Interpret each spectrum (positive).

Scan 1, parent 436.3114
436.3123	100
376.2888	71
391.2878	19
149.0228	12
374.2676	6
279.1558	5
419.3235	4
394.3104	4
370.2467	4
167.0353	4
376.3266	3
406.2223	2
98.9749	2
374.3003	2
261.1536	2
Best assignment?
Neutral losses: CH3NO to 391.2878, C2H4O2 to 376.2888. Candidate ion formulas, none certain: C22H46NO5S+ (score 0.13, explains 53%). Elutes at 272 s.

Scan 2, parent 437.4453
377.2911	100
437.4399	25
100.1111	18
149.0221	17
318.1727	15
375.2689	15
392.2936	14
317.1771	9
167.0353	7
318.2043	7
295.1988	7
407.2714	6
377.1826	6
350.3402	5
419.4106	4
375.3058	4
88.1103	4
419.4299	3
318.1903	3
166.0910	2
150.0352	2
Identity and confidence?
Tentative composition C28H57N2O+. A better scan would help confirm this. Elutes at 272 s.

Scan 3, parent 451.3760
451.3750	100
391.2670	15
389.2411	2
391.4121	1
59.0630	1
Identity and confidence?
Ion formula C26H52NaO4+; adduct and structure open. This ion alone may not settle the call. Elutes at 272 s.

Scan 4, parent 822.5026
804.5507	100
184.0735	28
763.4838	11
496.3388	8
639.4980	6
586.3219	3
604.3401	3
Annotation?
Tentative composition C48H69N3NaO7+. This ion alone may not settle the call. Elutes at 317 s.

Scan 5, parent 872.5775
872.5768	100 <precursor>
813.5063	21 <C45H75NaO9P+ loss of C3H9N>
689.5154	12
812.5037	1
812.4604	1
784.5899	1
184.0741	1
814.5999	1
What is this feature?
Likely the lipid PC 40:6;O (C48H84NO9P, [M+Na]+). Elutes at 317 s.

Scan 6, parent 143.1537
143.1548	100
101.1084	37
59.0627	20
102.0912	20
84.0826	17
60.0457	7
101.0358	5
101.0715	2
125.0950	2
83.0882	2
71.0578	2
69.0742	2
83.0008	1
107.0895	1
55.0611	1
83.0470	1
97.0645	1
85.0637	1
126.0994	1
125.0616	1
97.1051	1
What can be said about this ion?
Tentative composition C8H19N2+. The call may need more than this one scan. Elutes at 323 s.

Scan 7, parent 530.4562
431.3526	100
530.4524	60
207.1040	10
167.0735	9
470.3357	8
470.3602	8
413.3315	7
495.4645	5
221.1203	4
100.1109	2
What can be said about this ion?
Candidate ion formulas, none certain: C34H60NO3+ (score 0.18, explains 66%). Elutes at 329 s.

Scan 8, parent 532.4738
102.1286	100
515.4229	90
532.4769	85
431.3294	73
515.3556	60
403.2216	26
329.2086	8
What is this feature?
Tentative composition C34H62NO3+. Elutes at 329 s.

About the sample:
Sample origin: Homo sapiens
Material: plasma
Dataset: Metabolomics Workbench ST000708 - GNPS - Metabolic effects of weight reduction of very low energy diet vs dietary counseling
